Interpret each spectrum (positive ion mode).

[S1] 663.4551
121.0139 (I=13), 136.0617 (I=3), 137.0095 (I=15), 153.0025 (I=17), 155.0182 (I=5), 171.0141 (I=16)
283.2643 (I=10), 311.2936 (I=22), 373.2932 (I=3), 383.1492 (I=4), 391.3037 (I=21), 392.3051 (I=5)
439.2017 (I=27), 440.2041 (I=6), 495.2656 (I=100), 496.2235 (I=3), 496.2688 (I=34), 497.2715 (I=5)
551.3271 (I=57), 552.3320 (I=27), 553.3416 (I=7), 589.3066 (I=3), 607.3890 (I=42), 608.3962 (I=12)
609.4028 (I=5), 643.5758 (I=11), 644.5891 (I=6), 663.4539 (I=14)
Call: [M+H]+ of C42H63O4P, probably Tris(2,4-di-tert-butylphenyl)phosphate, CC(C)(C)c1ccc(OP(=O)(Oc2ccc(C(C)(C)C)cc2C(C)(C)C)Oc2ccc(C(C)(C)C)cc2C(C)(C)C)c(C(C)(C)C)c1. It comes off at 7.9 min.

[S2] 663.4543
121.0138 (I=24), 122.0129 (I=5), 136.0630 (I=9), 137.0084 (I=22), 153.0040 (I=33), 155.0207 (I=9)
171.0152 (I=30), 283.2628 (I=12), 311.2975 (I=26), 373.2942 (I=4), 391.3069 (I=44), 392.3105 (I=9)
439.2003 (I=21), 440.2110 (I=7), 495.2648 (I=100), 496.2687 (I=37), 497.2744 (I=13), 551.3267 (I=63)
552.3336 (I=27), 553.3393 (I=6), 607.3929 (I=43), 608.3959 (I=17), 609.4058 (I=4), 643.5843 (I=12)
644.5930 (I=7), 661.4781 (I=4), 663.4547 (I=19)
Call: [M+H]+ of C42H63O4P; probably Tris(2,4-di-tert-butylphenyl)phosphate, CC(C)(C)c1ccc(OP(=O)(Oc2ccc(C(C)(C)C)cc2C(C)(C)C)Oc2ccc(C(C)(C)C)cc2C(C)(C)C)c(C(C)(C)C)c1 or a near isomer. It comes off at 7.8 min.

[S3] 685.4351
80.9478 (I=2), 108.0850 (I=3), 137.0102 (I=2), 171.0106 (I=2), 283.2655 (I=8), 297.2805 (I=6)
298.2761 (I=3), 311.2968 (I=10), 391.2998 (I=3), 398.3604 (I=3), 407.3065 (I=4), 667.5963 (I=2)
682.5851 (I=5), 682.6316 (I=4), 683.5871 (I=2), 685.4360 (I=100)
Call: Ion formula C42H63NaO4P+; adduct and structure open. Another ion of the same compound would help confirm this. It comes off at 7.7 min.

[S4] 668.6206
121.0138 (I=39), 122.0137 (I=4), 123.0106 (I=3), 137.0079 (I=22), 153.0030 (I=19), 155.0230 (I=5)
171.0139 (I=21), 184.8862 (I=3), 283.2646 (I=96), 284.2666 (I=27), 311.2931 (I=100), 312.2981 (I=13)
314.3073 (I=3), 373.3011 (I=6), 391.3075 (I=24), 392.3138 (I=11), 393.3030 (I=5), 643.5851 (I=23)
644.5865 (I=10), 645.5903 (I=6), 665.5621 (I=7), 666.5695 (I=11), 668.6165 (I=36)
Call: Ion formula C41H82NO5+; adduct and structure open. It comes off at 7.4 min.

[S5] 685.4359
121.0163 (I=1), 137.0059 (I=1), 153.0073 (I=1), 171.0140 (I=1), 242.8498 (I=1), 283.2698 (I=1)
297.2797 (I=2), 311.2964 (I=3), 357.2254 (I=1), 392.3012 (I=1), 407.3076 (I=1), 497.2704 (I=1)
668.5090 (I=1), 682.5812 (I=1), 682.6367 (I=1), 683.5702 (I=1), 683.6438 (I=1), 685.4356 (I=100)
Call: Tentative composition C42H63NaO4P+. Another ion of the same compound would help confirm this. It comes off at 7.9 min.

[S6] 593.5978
73.0465 (I=6), 221.0829 (I=4), 267.9971 (I=4), 299.0606 (I=6), 309.3308 (I=25), 310.3105 (I=100) <C20H40NO+>
311.3127 (I=19), 312.3169 (I=5), 327.3330 (I=21), 328.3391 (I=11), 355.0713 (I=10), 356.0715 (I=5)
Call: Tentatively CCCCCCCCCCCCCCCCCC(=O)NCCNC(=O)CCCCCCCCCCCCCCCCC or a related isomer (C38H76N2O2, [M+H]+). A better scan would help confirm this. It comes off at 7.7 min.
Structure candidates for C38H76N2O2 [M+H]+, most likely first: 69% CCCCCCCCCCCCCCCCCC(=O)NCCNC(=O)CCCCCCCCCCCCCCCCC; 4% N-(2-aminoethyl)-N-octadecanoyloctadecanamide, CCCCCCCCCCCCCCCCCC(=O)N(CCN)C(=O)CCCCCCCCCCCCCCCCC; 27% other

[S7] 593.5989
309.3267 (I=18) <C20H41N2+>, 310.3119 (I=100) <C20H40NO+>, 311.3140 (I=23), 312.3172 (I=2), 327.3371 (I=31) <C20H43N2O+>, 328.3389 (I=6)
329.3413 (I=1), 338.3499 (I=1), 339.3477 (I=1), 591.3026 (I=1), 591.3699 (I=1), 593.6045 (I=6) <C38H77N2O2+ (precursor)>
Call: [M+H]+ of C38H76N2O2; probably CCCCCCCCCCCCCCCCCC(=O)NCCNC(=O)CCCCCCCCCCCCCCCCC or a near isomer. Likely class: Fatty Acyls. It comes off at 7.9 min.
Structure candidates for C38H76N2O2 [M+H]+, most likely first: 75% CCCCCCCCCCCCCCCCCC(=O)NCCNC(=O)CCCCCCCCCCCCCCCCC; 25% other

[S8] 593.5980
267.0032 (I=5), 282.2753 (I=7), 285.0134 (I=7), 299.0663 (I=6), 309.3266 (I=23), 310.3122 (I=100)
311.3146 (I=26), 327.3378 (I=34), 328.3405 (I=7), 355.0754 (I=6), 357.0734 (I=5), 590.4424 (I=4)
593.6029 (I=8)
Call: Ion formula C38H77N2O2+; adduct and structure open. A better scan would help confirm this. It comes off at 7.8 min.

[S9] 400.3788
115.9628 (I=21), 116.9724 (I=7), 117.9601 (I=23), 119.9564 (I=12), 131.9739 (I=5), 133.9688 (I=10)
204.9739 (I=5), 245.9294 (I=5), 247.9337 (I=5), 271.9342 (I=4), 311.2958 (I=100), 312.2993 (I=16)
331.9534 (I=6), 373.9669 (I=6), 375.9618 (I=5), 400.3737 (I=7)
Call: Candidate ion formulas, none certain: C24H50NO3+ (score 0.08, explains 20%). It comes off at 6.6 min.

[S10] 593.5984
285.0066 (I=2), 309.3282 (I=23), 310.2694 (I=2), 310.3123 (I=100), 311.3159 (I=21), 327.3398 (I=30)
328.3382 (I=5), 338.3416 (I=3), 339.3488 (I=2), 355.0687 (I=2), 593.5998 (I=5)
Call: Ion formula C38H77N2O2+; adduct and structure open. It comes off at 7.9 min.

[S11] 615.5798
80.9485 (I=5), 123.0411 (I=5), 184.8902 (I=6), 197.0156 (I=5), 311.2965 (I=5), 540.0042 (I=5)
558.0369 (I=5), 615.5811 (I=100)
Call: Ion formula C38H76N2NaO2+; adduct and structure open. Another ion of the same compound would help confirm this. It comes off at 7.8 min.

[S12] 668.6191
121.0114 (I=14), 137.0100 (I=19), 153.0041 (I=22), 155.0216 (I=7), 171.0150 (I=18), 283.2635 (I=100) <C18H35O2+>
284.2650 (I=34), 311.2944 (I=97) <C20H39O2+>, 312.2974 (I=24), 391.3103 (I=19), 407.3033 (I=7), 622.0190 (I=6)
643.5887 (I=13), 644.5944 (I=11), 645.5945 (I=6), 665.5730 (I=6), 668.6202 (I=32) <C41H82NO5+ (precursor)>
Call: Tentative composition C41H82NO5+. A better scan would help confirm this. It comes off at 7.0 min.

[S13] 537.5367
123.1200 (I=1), 256.2624 (I=2), 281.2959 (I=24) <C18H37N2+>, 282.2795 (I=100) <C18H36NO+>, 283.2824 (I=22), 284.2908 (I=3)
299.3056 (I=20) <C18H39N2O+>, 300.3097 (I=5), 307.1093 (I=3), 311.3044 (I=2), 344.7750 (I=1), 363.1727 (I=2)
364.1731 (I=1), 497.2844 (I=5), 498.2846 (I=1), 537.5356 (I=4) <C34H69N2O2+ (precursor)>
Call: Tentatively N-[2-(hexadecanoylamino)ethyl]hexadecanamide, CCCCCCCCCCCCCCCC(=O)NCCNC(=O)CCCCCCCCCCCCCCC or a related isomer (C34H68N2O2, [M+H]+). A better scan would help confirm this. It comes off at 8.0 min.
Structure candidates for C34H68N2O2 [M+H]+, most likely first: 53% N-[2-(hexadecanoylamino)ethyl]hexadecanamide, CCCCCCCCCCCCCCCC(=O)NCCNC(=O)CCCCCCCCCCCCCCC; 47% other

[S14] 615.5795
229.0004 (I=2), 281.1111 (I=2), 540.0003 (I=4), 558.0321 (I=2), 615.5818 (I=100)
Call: Ion formula C38H76N2NaO2+; adduct and structure open. Another ion of the same compound would help confirm this. It comes off at 7.9 min.

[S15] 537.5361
240.2666 (I=1), 281.2952 (I=19) <C18H37N2+>, 282.2794 (I=100) <C18H36NO+>, 283.2819 (I=23), 284.2840 (I=3), 299.3063 (I=22) <C18H39N2O+>
300.3083 (I=4), 301.3081 (I=1), 307.1067 (I=1), 310.3145 (I=1), 497.2787 (I=3), 498.2778 (I=1)
537.5346 (I=3) <C34H69N2O2+ (precursor)>
Call: Tentatively N-[2-(hexadecanoylamino)ethyl]hexadecanamide, CCCCCCCCCCCCCCCC(=O)NCCNC(=O)CCCCCCCCCCCCCCC or a related isomer (C34H68N2O2, [M+H]+). Likely class: Fatty Acyls. It comes off at 8.0 min.
Structure candidates for C34H68N2O2 [M+H]+, most likely first: 68% N-[2-(hexadecanoylamino)ethyl]hexadecanamide, CCCCCCCCCCCCCCCC(=O)NCCNC(=O)CCCCCCCCCCCCCCC; 32% other

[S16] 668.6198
121.0141 (I=22) <C3H5O5+>, 137.0086 (I=26), 153.0033 (I=22), 171.0134 (I=27), 184.8908 (I=6), 283.2634 (I=82) <C18H35O2+>
284.2663 (I=19), 300.2876 (I=6), 311.2944 (I=100) <C20H39O2+>, 312.3023 (I=18), 373.2965 (I=7) <C21H41O5+>, 391.3079 (I=28)
392.3020 (I=9), 393.3081 (I=5), 622.0341 (I=6), 643.5894 (I=11), 665.5707 (I=13), 666.5670 (I=11)
668.6194 (I=35) <C41H82NO5+ (precursor)>
Call: Tentative composition C41H82NO5+. It comes off at 7.1 min.

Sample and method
This injection: a blank or control run
